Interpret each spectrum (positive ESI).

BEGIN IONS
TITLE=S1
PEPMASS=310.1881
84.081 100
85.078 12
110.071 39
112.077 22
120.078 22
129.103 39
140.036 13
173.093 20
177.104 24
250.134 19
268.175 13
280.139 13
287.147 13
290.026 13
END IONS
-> By mass alone: 129.103 C6H13N2O+, 84.081 C5H10N+. Commonly read as 84.081 (lysine or pipecolate immonium), though other structures fit. Formula candidates: C14H24N5O3+ (48% of fragment height). RT 2.1 min.

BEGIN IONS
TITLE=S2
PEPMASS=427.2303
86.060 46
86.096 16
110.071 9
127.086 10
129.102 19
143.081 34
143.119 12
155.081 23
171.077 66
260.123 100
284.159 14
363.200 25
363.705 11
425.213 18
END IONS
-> By mass alone: 143.119 C7H15N2O+, 143.081 C6H11N2O2+, 110.071 C5H8N3+, 86.096 C5H12N+, 86.060 C4H8NO+. Commonly read as 86.096 (leucine or isoleucine immonium), though other structures fit. RT 2.3 min.

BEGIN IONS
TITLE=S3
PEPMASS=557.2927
86.060 12 C4H8NO+
86.097 15 C5H12N+
127.087 34 C6H11N2O+
129.103 28 C6H13N2O+
143.080 11
155.082 56 C7H11N2O2+
157.095 16
171.077 18 C7H11N2O3+
244.127 8
245.114 100
246.116 11
284.126 13
302.134 47 C12H20N3O6+
303.137 9
END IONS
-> C24H41N6O9+; most likely C24H40N6O9 as [M+H]+. No structure assigned. Estimated probability 0.79. RT 2.3 min.
Possible structures for C24H40N6O9 [M+H]+ (probability): 0.15 CC(C)C(NC(=O)CN)C(=O)NC(C(=O)NCC(=O)N1CCCC1C(=O)NC(CCC(=O)O)C(=O)O)C(C)C (in silico); 0.85 none of these

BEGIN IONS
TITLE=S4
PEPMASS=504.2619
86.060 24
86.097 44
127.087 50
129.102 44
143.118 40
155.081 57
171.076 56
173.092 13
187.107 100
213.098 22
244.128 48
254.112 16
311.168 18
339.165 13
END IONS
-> By mass alone: 173.092 C7H13N2O3+, 171.076 C7H11N2O3+, 127.087 C6H11N2O+, 86.097 C5H12N+, 86.060 C4H8NO+. Commonly read as 86.097 (leucine or isoleucine immonium), though other structures fit. RT 2.3 min.

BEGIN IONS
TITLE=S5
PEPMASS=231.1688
84.046 11
84.080 18
86.097 52 C5H12N+
87.055 9 C3H7N2O+
93.045 12 C5H5N2+
110.072 13
116.071 100 C5H10NO2+
129.103 11 C6H13N2O+
136.051 9
138.093 16
151.086 8 C8H11N2O+ (C3H12O2 lost)
153.106 11
184.116 10
206.137 9
END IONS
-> C11H23N2O3+; most likely C11H22N2O3 as [M+H]+. No structure assigned. Likely class: Carboxylic acids and derivatives. This scan alone may not settle the call. Estimated probability 0.87. RT 2.2 min.

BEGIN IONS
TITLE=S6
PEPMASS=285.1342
82.053 18
84.081 45 C5H10N+
110.070 100 C5H8N3+
111.085 9
120.083 29
122.048 9
129.104 15
144.061 15
158.015 8
166.062 10
192.152 8
212.117 21 C13H14N3+ (C2H3NO2 lost)
215.111 11
285.131 38
END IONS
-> C15H17N4O2+; most likely C15H16N4O2 as [M+H]+. No structure assigned. This scan alone may not settle the call. Estimated probability 0.75. RT 1.7 min.
Possible structures for C15H16N4O2 [M+H]+ (probability): 0.15 CYCLO(-HIS-PHE), O=C1NC(Cc2cnc[nH]2)C(=O)NC1Cc1ccccc1; 0.85 none of these

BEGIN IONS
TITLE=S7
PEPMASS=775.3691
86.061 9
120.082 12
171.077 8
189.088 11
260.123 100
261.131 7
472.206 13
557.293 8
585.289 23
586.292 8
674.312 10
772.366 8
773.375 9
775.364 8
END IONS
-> By mass alone: 120.082 C8H10N+, 86.061 C4H8NO+. RT 2.4 min.

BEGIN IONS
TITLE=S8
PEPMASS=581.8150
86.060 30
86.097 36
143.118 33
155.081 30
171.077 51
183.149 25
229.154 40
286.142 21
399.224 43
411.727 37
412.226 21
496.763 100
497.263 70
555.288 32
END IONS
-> By mass alone: 86.097 C5H12N+, 86.060 C4H8NO+. Commonly read as 86.097 (leucine or isoleucine immonium), though other structures fit. RT 2.3 min.

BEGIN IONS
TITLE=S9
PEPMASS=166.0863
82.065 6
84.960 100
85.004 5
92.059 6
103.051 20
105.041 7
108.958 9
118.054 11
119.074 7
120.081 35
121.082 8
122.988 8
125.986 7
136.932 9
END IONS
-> Composition C9H12NO2+; not identified further. This scan alone may not settle the call. Much of the strong signal is not assigned to this ion. RT 1.7 min.

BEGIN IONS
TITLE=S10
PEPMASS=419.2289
84.044 23 C4H6NO+
86.095 35
120.080 33 C8H10N+
127.087 87 C6H11N2O+
136.076 27 C8H10NO+
155.083 61
166.089 22
183.146 18
201.121 19
263.139 100 C14H19N2O3+
264.150 16 C19H20O+•
303.131 17
320.157 46
325.110 14
END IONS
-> Ion formula probably C21H31N4O5+. Estimated probability 0.55. RT 2.5 min.

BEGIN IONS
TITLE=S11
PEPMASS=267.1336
84.044 18 C4H6NO+
84.082 37 C5H10N+
86.096 21 C5H12N+
110.099 16
120.080 100 C8H10N+
129.104 19
141.102 19 C7H13N2O+
143.066 15
157.076 16 C10H9N2+
158.093 19
166.084 60
211.145 46 C11H19N2O2+ (C2O2 lost)
245.110 15
245.902 13
END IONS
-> C13H19N2O4+; most likely C13H18N2O4 as [M+H]+. No structure assigned. Likely class: Carboxylic acids and derivatives. Estimated probability 0.78. RT 1.9 min.

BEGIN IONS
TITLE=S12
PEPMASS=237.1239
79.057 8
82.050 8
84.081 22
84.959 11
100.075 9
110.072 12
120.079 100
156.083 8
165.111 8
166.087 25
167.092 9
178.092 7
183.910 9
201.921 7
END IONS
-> C12H17N2O3+; most likely C12H16N2O3 as [M+H]+. No structure assigned. RT 1.8 min.

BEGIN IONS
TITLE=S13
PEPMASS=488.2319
84.082 30
86.061 35 C4H8NO+
86.096 16 C5H12N+
127.086 16 C6H11N2O+
128.072 9 C6H10NO2+
129.099 21
143.081 15 C6H11N2O2+
143.116 20
170.044 13 C7H8NO4+
171.076 47 C7H11N2O3+
205.081 21
207.122 11
318.129 100
373.176 12
END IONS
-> Likely Cc1ncsc1-c1ccc(CNC(=O)C2CC(O)CN2C(=O)C(NC(=O)CN)C(C)(C)C)cc1 or a close isomer (C24H33N5O4S, [M+H]+). Estimated probability 0.70. RT 2.2 min.
Possible structures for C24H33N5O4S [M+H]+ (probability): 0.70 Cc1ncsc1-c1ccc(CNC(=O)C2CC(O)CN2C(=O)C(NC(=O)CN)C(C)(C)C)cc1; 0.30 none of these

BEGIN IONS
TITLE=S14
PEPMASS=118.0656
78.987 9
89.037 11
90.044 5
91.053 100 C7H7+ (HCN lost)
92.059 14
99.001 7
103.057 23
END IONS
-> Composition C8H8N+; not identified further. This scan alone may not settle the call. Estimated probability 0.98. RT 1.9 min.

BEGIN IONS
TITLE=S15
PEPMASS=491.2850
86.097 8 C5H12N+
110.070 7 C5H8N3+
120.081 21 C8H10N+
127.084 7
136.075 44 C8H10NO+
155.081 13 C7H11N2O2+
165.053 12 C7H7N3O2+•
169.096 6 C8H13N2O2+
183.115 8
229.154 100 C11H21N2O3+
230.158 17
235.143 26 C13H19N2O2+
263.137 15
331.137 7
END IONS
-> Ion formula probably C25H39N4O6+. This scan alone may not settle the call. Estimated probability 0.88. RT 2.6 min.
Possible structures for C25H38N4O6 [M+H]+ (probability): 0.18 tyrosyl-l-valyl-l-prolyl-l-leucine, CC(C)CC(NC(=O)C1CCCN1C(=O)C(NC(=O)C(N)Cc1ccc(O)cc1)C(C)C)C(=O)O; 0.03 CCC(C)C(NC(=O)C1CCCN1C(=O)C(NC(=O)C(N)Cc1ccc(O)cc1)C(C)C)C(=O)O (in silico); 0.79 none of these

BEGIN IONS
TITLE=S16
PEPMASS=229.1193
84.045 53 C4H6NO+
85.042 13
86.096 53 C5H12N+
87.101 10
101.949 10
114.056 10 C5H8NO2+
116.071 100 C5H10NO2+
117.073 15
118.086 12 C5H12NO2+
141.104 19
155.081 10 C7H11N2O2+ (C3H6O2 lost)
169.098 19 C8H13N2O2+ (C2H4O2 lost)
183.114 54
204.007 10
END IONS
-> C10H17N2O4+; most likely C10H16N2O4 as [M+H]+. No structure assigned. Likely class: Carboxylic acids and derivatives. Estimated probability 0.80. RT 2.0 min.
Possible structures for C10H16N2O4 [M+H]+ (probability): 0.37 Pyroglutamylvaline, CC(C)C(NC(=O)C1CCC(=O)N1)C(=O)O; 0.63 none of these

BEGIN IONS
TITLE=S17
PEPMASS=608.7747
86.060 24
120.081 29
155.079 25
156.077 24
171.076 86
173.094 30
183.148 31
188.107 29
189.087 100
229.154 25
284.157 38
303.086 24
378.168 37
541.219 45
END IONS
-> By mass alone: 171.076 C7H11N2O3+, 120.081 C8H10N+, 86.060 C4H8NO+. Commonly read as 120.081 (phenylalanine immonium), though other structures fit. RT 2.5 min.

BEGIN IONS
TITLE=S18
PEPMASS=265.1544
82.065 5 C5H8N+
84.081 10 C5H10N+
91.054 12 C7H7+
103.055 14 C8H7+
110.071 5
116.071 22 C5H10NO2+
120.081 100 C8H10N+
121.082 13
129.103 5 C6H13N2O+
130.065 8 C9H8N+
138.093 6
157.077 5
166.084 7
175.084 5
END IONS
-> C14H21N2O3+; most likely C14H20N2O3 as [M+H]+. No structure assigned. Likely class: Carboxylic acids and derivatives. Estimated probability 0.90. RT 2.4 min.

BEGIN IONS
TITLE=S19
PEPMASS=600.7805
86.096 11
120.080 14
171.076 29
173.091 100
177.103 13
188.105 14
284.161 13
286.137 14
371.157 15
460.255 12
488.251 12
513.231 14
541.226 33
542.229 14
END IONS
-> By mass alone: 171.076 C7H11N2O3+, 120.080 C8H10N+, 86.096 C5H12N+. RT 2.5 min.

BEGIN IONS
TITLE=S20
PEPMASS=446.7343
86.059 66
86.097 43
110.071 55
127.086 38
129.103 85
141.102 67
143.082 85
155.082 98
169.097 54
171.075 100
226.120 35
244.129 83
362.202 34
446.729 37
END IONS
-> By mass alone: 143.082 C6H11N2O2+, 86.097 C5H12N+, 86.059 C4H8NO+. Commonly read as 86.097 (leucine or isoleucine immonium), though other structures fit. RT 2.2 min.

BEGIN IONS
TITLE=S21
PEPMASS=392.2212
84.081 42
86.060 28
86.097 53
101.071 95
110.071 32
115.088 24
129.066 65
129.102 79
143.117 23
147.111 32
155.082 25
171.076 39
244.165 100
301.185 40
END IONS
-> By mass alone: 171.076 C7H11N2O3+, 101.071 C4H9N2O+, 86.097 C5H12N+, 86.060 C4H8NO+, 84.081 C5H10N+. Commonly read as 86.097 (leucine or isoleucine immonium), 84.081 (lysine or pipecolate immonium), though other structures fit. Formula candidates: C17H34N3O5S+ (86% of fragment height). RT 2.3 min.

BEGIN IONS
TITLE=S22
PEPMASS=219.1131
91.055 15 C7H7+
103.055 20
105.069 19 C8H9+
120.081 100 C8H10N+ (C4H5NO2 lost)
120.131 7
121.084 21
128.057 20
146.011 6
146.096 21 C10H12N+ (C2H3NO2 lost)
148.080 5
166.038 6
170.066 5
174.046 6
217.096 8
END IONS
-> C12H15N2O2+; most likely C12H14N2O2 as [M+H]+. No structure assigned. Likely class: Carboxylic acids and derivatives. This scan alone may not settle the call. Estimated probability 0.92. RT 2.5 min.
Possible structures for C12H14N2O2 [M+H]+ (probability): 0.47 Cyclo(L-Phe-Ala), CC1NC(=O)C(Cc2ccccc2)NC1=O; 0.53 none of these

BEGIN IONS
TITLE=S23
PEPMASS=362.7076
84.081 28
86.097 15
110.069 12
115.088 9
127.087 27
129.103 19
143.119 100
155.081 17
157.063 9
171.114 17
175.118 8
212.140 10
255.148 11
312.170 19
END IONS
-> By mass alone: 143.119 C7H15N2O+, 129.103 C6H13N2O+, 84.081 C5H10N+. Commonly read as 84.081 (lysine or pipecolate immonium), though other structures fit. RT 2.2 min.

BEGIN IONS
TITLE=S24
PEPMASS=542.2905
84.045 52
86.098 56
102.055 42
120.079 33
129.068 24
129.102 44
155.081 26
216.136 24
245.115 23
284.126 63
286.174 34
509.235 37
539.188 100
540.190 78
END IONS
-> By mass alone: 129.102 C6H13N2O+, 102.055 C4H8NO2+. RT 2.6 min.

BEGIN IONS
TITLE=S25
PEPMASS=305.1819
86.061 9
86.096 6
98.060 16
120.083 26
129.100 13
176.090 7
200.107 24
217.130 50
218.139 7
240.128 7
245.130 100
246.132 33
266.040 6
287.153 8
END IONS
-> By mass alone: 86.096 C5H12N+. RT 1.9 min.

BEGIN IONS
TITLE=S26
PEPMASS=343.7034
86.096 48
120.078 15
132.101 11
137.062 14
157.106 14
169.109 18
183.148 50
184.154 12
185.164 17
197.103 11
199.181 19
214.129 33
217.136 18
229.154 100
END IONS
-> By mass alone: 86.096 C5H12N+. Commonly read as 86.096 (leucine or isoleucine immonium), though other structures fit. RT 2.5 min.

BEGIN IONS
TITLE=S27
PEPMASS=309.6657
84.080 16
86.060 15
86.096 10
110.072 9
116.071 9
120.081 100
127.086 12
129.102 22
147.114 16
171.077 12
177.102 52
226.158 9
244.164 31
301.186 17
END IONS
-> By mass alone: 86.096 C5H12N+, 86.060 C4H8NO+, 84.080 C5H10N+. Commonly read as 84.080 (lysine or pipecolate immonium), though other structures fit. RT 2.3 min.

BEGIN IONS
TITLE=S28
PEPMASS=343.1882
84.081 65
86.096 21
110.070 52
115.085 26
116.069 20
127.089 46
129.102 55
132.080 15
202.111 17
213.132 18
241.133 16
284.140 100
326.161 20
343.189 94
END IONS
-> Losses from the precursor: NH3 to 326.161. By mass alone: 132.080 C9H10N+, 110.070 C5H8N3+, 86.096 C5H12N+, 84.081 C5H10N+. Commonly read as 110.070 (histidine immonium), 86.096 (leucine or isoleucine immonium), 84.081 (lysine or pipecolate immonium), though other structures fit. Formula candidates: C17H23N6O2+ (63% of fragment height). RT 2.2 min.

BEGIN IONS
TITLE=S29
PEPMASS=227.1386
86.060 100 C4H8NO+
86.097 52 C5H12N+
87.063 11
114.056 45
114.091 27 C6H12NO+
124.112 16 C8H14N+
125.071 11 C6H9N2O+
136.112 20 C9H14N+ (C2H5NO3 lost)
153.139 43 C9H17N2+ (C2H2O3 lost)
170.068 12 C7H10N2O3+•
181.135 29
199.144 17 C10H19N2O2+ (CO lost)
212.038 22
227.139 75 precursor
END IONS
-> Likely cyclo(L-Leu-L-4-Hyp), CC(C)CC1NC(=O)C2CC(O)CN2C1=O or a close isomer (C11H18N2O3, [M+H]+). Likely class: Carboxylic acids and derivatives. Estimated probability 0.82. RT 2.4 min.
Possible structures for C11H18N2O3 [M+H]+ (probability): 0.26 cyclo(L-Leu-L-4-Hyp), CC(C)CC1NC(=O)C2CC(O)CN2C1=O; 0.13 CC(C)CC1NC(=O)C2C(O)CCN2C1=O; 0.05 CCC(C)C1NC(=O)C2CC(O)CN2C1=O; 0.56 none of these

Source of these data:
Mass spectrometer: maXis
Preparation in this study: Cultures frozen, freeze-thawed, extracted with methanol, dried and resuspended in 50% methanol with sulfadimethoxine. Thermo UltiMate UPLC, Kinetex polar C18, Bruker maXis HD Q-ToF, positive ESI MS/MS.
Medium: fecal culture medium with bile salts
Method: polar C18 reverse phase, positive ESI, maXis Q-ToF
Time: 72 h anaerobic incubation
Run type: medium control
Extract: methanol
Strain: Propionibacterium acnes HL060PA1
Data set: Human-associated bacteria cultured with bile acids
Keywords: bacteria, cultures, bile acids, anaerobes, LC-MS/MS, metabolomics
